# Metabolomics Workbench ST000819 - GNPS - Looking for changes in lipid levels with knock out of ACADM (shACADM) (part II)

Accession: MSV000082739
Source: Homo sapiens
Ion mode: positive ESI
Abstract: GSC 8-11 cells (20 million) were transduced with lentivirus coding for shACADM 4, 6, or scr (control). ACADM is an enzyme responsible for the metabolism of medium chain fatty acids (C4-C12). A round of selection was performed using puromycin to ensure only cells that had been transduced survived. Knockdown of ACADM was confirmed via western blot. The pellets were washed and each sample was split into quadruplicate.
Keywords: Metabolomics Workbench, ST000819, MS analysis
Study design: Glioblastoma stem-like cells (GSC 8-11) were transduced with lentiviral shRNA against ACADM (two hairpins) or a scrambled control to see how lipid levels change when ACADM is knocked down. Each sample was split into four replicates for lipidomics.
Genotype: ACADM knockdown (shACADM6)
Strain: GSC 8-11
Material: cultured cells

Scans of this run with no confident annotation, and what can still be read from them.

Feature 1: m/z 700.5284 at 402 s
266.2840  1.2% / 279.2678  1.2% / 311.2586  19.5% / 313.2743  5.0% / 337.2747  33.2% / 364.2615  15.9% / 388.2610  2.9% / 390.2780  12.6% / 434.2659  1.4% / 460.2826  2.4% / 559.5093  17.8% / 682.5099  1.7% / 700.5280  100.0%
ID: A weak lead: PE O-34:3, C39H74NO7P, [M+H]+.
Peaks:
700.5280 C39H75NO7P+ (precursor)
559.5093 C37H67O3+ loss of C2H8NO4P
460.2826 C23H43NO6P+
434.2659 C21H41NO6P+
390.2780 C20H41NO4P+
388.2610 C20H39NO4P+
337.2747 C21H37O3+
313.2743 C19H37O3+
311.2586 C19H35O3+

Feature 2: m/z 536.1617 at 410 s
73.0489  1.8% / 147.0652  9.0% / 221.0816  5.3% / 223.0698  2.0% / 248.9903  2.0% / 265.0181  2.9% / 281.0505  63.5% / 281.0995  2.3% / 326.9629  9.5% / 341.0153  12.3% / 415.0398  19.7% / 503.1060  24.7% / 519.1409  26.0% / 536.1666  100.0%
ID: Reads as siloxane background ion.

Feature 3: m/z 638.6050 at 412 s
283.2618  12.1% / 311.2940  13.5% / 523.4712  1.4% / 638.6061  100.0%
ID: Tentative composition C40H80NO4+.
Peaks:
638.6061 C40H80NO4+ (precursor)
523.4712 C33H63O4+ loss of C7H17N
311.2940 C20H39O2+
283.2618 C18H35O2+

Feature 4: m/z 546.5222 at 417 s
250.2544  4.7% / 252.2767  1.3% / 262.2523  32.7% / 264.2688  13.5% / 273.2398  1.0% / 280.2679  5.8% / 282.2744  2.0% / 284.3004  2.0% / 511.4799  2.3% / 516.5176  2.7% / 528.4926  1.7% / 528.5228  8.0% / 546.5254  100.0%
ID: Ion formula C36H68NO2+; adduct and structure open. This scan alone may not settle the call.
Peaks:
546.5254 C36H68NO2+ (precursor)
264.2688 C18H34N+
262.2523 C18H32N+
250.2544 C17H32N+

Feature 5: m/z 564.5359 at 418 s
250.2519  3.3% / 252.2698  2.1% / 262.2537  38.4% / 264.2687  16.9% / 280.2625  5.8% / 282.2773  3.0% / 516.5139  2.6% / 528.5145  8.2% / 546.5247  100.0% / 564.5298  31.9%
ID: A weak lead: Cer 36:2;O2, C36H69NO3, [M+H]+.
Peaks:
564.5298 C36H70NO3+ (precursor)
546.5247 C36H68NO2+ loss of H2O
528.5145 C36H66NO+ loss of 2 H2O
280.2625 C18H34NO+
264.2687 C18H34N+
262.2537 C18H32N+

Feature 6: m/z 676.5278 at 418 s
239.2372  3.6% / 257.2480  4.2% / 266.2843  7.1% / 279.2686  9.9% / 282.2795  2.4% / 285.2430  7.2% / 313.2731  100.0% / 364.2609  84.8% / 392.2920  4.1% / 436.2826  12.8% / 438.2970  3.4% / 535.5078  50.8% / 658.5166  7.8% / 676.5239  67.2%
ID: A weak lead: PE O-32:1, C37H74NO7P, [M+H]+.
Peaks:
676.5239 C37H75NO7P+ (precursor)
658.5166 C37H73NO6P+ loss of H2O
535.5078 C35H67O3+ loss of C2H8NO4P
436.2826 C21H43NO6P+
392.2920 C20H43NO4P+
313.2731 C19H37O3+
285.2430 C17H33O3+
279.2686 C19H35O+
266.2843 C18H36N+
257.2480 C16H33O2+

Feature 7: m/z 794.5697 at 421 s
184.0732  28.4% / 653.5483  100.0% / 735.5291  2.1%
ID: Tentative composition C45H81NO8P+. Likely class: Glycerophospholipids.
Peaks:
653.5483 C43H73O4+ loss of C2H8NO4P
184.0732 C5H15NO4P+

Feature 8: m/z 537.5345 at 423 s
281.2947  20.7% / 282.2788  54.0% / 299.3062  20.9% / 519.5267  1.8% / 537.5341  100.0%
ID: Likely N-[2-(hexadecanoylamino)ethyl]hexadecanamide, CCCCCCCCCCCCCCCC(=O)NCCNC(=O)CCCCCCCCCCCCCCC or a close isomer (C34H68N2O2, [M+H]+).
Ranked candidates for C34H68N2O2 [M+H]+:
N-[2-(hexadecanoylamino)ethyl]hexadecanamide, CCCCCCCCCCCCCCCC(=O)NCCNC(=O)CCCCCCCCCCCCCCC: 0.73
2-hexyl-N-[2-(2-hexyldecanoylamino)ethyl]decanamide, CCCCCCCCC(CCCCCC)C(=O)NCCNC(=O)C(CCCCCC)CCCCCCCC: 0.04
other: 0.23
Peaks:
537.5341 C34H69N2O2+ (precursor)
299.3062 C18H39N2O+
282.2788 C18H36NO+
281.2947 C18H37N2+

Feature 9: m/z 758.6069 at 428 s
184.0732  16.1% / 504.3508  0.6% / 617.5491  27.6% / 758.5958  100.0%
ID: Tentative composition C43H85NO7P+.
Peaks:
758.5958 C43H85NO7P+ (precursor)
617.5491 C40H73O4+ loss of C3H12NO3P
184.0732 C5H15NO4P+

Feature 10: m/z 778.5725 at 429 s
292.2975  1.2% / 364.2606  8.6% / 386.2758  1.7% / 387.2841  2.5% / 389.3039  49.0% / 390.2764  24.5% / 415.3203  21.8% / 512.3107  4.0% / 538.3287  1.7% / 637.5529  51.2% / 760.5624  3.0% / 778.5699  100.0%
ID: Ion formula C45H81NO7P+; adduct and structure open. Likely class: Glycerophospholipids.
Peaks:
778.5699 C45H81NO7P+ (precursor)
760.5624 C45H79NO6P+ loss of H2O
512.3107 C27H47NO6P+
415.3203 C27H43O3+
389.3039 C25H41O3+

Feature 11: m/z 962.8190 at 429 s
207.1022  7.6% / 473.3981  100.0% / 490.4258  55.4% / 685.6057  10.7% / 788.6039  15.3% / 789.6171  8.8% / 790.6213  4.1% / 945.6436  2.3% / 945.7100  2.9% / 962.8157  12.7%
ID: [2M+NH4]+ of C31H52O3; a weak lead is alpha-TOCHOPHERYL ACETATE, CC(=O)Oc1c(C)c(C)c2c(c1C)CCC(C)(CCCC(C)CCCC(C)CCCC(C)C)O2 or something close to it. Another ion of the same compound would help confirm this.
Peaks:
962.8157 C62H108NO6+ (precursor)
490.4258 C31H56NO3+
473.3981 C31H53O3+
207.1022 C12H15O3+

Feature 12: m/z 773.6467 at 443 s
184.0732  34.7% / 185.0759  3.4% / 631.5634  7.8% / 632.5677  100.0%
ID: Ion formula C44H90N2O6P+; adduct and structure open.

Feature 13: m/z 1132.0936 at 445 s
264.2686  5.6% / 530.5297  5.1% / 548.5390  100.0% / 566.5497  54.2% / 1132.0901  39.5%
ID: Tentative composition C72H143N2O6+. Some main peaks are unassigned, so the spectrum may be mixed.

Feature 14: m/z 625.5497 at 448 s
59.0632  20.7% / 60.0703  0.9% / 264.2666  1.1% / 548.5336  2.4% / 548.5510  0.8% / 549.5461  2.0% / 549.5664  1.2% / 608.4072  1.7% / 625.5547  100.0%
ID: Ion formula C37H73N2O5+; adduct and structure open. Another ion of the same compound would help confirm this.

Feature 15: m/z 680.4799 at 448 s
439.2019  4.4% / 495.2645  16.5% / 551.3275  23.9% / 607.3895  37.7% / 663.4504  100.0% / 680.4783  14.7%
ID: Likely Tris(2,4-di-tert-butylphenyl)phosphate, CC(C)(C)c1ccc(OP(=O)(Oc2ccc(C(C)(C)C)cc2C(C)(C)C)Oc2ccc(C(C)(C)C)cc2C(C)(C)C)c(C(C)(C)C)c1 or a close isomer (C42H63O4P, [M+NH4]+).
Ranked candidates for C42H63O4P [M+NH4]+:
Tris(2,4-di-tert-butylphenyl)phosphate, CC(C)(C)c1ccc(OP(=O)(Oc2ccc(C(C)(C)C)cc2C(C)(C)C)Oc2ccc(C(C)(C)C)cc2C(C)(C)C)c(C(C)(C)C)c1: 0.45
tris(3,5-ditert-butylphenyl) phosphate, CC(C)(C)c1cc(OP(=O)(Oc2cc(C(C)(C)C)cc(C(C)(C)C)c2)Oc2cc(C(C)(C)C)cc(C(C)(C)C)c2)cc(C(C)(C)C)c1: 0.04
other: 0.51
Peaks:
680.4783 C42H67NO4P+ (precursor)
663.4504 C42H64O4P+ loss of NH3
607.3895 C38H56O4P+ loss of C4H11N
551.3275 C34H48O4P+ loss of C8H19N
495.2645 C30H40O4P+ loss of C12H27N
439.2019 C26H32O4P+

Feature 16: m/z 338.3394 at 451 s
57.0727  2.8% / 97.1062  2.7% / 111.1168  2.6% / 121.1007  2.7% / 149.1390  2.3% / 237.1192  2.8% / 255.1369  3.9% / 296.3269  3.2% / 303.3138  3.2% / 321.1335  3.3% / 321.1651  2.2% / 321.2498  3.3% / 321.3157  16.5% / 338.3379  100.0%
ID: Small ions: 121.1007 C9H13+, 111.1168 C8H15+. Tentative formulas, best first: C22H44NO+ (score 0.30, explains 24%).

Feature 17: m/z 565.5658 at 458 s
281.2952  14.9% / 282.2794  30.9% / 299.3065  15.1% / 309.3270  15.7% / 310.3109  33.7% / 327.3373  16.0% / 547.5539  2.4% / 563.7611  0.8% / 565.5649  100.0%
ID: Likely N-[2-(hexadecanoylamino)ethyl]octadecanamide, CCCCCCCCCCCCCCCCCC(=O)NCCNC(=O)CCCCCCCCCCCCCCC or a close isomer (C36H72N2O2, [M+H]+). Likely class: Fatty Acyls.
Ranked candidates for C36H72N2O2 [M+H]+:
N-[2-(hexadecanoylamino)ethyl]octadecanamide, CCCCCCCCCCCCCCCCCC(=O)NCCNC(=O)CCCCCCCCCCCCCCC: 0.73
other: 0.27
Peaks:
565.5649 C36H73N2O2+ (precursor)
547.5539 C36H71N2O+ loss of H2O
327.3373 C20H43N2O+
310.3109 C20H40NO+
309.3270 C20H41N2+
299.3065 C18H39N2O+
282.2794 C18H36NO+
281.2952 C18H37N2+

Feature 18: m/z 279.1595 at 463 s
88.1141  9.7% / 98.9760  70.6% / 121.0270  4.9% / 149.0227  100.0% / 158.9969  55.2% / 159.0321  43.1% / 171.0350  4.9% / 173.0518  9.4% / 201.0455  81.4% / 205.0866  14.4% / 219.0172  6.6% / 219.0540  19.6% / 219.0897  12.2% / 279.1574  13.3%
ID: Likely calcium adduct ion: CaC10H27N2O4+.

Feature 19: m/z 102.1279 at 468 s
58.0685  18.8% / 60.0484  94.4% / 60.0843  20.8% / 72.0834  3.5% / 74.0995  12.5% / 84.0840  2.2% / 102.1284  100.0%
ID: Tentative composition C6H16N+. Some main peaks are unassigned, so the spectrum may be mixed.

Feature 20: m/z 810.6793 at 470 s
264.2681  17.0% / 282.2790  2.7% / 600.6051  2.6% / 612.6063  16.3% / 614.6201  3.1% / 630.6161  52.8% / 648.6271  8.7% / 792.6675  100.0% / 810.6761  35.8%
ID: A weak lead: HexCer 42:2;O2, C48H91NO8, [M+H]+.
Peaks:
810.6761 C48H92NO8+ (precursor)
792.6675 C48H90NO7+ loss of H2O
648.6271 C42H82NO3+ loss of C6H10O5
630.6161 C42H80NO2+ loss of C6H12O6
612.6063 C42H78NO+ loss of C6H14O7
264.2681 C18H34N+

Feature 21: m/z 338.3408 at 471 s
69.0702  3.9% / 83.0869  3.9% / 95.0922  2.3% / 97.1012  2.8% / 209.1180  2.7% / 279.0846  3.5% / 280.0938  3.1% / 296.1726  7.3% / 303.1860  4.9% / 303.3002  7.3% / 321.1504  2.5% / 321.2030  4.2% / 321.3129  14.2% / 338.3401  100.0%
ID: Ion formula C22H44NO+; adduct and structure open.

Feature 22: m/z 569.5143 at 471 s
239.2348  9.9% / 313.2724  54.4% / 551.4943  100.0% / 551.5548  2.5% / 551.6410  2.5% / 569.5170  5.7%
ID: Tentative composition C35H69O5+. Another ion of the same compound would help confirm this.

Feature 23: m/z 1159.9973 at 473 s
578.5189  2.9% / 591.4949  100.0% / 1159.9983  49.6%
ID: Tentative composition C70H136NaO10+. Another ion of the same compound would help confirm this.

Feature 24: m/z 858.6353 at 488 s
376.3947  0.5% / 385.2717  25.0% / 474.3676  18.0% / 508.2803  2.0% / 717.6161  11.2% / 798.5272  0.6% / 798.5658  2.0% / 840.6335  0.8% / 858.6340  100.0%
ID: A weak lead: PE O-46:8, C51H88NO7P, [M+H]+.
Peaks:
858.6340 C51H89NO7P+ (precursor)
717.6161 C49H81O3+ loss of C2H8NO4P
508.2803 C27H43NO6P+
474.3676 C26H53NO4P+

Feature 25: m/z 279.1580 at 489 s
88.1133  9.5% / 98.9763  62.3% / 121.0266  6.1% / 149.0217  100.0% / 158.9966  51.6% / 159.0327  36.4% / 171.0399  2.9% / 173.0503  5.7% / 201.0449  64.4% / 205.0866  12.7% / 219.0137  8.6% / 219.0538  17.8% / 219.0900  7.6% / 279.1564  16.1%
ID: Likely calcium adduct ion: CaC10H27N2O4+.

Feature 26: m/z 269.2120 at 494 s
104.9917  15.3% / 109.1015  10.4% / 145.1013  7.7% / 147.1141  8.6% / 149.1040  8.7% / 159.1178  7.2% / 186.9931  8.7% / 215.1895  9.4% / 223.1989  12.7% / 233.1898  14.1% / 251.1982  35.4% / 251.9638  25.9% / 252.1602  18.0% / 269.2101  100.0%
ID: Ion formula C16H29O3+; adduct and structure open. This scan alone may not settle the call.

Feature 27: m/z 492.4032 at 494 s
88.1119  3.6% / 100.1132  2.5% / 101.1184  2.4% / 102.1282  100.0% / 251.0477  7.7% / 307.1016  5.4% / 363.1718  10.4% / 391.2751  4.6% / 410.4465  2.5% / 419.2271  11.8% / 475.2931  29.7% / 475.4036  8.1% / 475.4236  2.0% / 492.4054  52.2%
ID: Tentative composition C30H54NO4+. This spectrum alone may not be enough to confirm it.

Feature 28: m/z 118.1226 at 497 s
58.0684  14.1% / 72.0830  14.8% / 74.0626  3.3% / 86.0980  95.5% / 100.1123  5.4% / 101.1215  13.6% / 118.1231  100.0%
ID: Tentative composition C6H16NO+. This spectrum alone may not be enough to confirm it. Some main peaks are unassigned, so the spectrum may be mixed.

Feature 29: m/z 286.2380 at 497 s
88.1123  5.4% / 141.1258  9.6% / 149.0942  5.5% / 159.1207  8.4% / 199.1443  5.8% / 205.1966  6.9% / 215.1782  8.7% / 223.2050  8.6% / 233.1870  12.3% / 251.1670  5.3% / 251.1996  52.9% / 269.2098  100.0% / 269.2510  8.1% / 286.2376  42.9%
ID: Tentative composition C16H32NO3+. Another ion of the same compound would help confirm this.
Peaks:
286.2376 C16H32NO3+ (precursor)
269.2098 C16H29O3+ loss of NH3
251.1996 C16H27O2+ loss of H2O + NH3
223.2050 C15H27O+ loss of CH5NO2
215.1782 C16H23+ loss of H9NO3
88.1123 C5H14N+ loss of C11H18O3
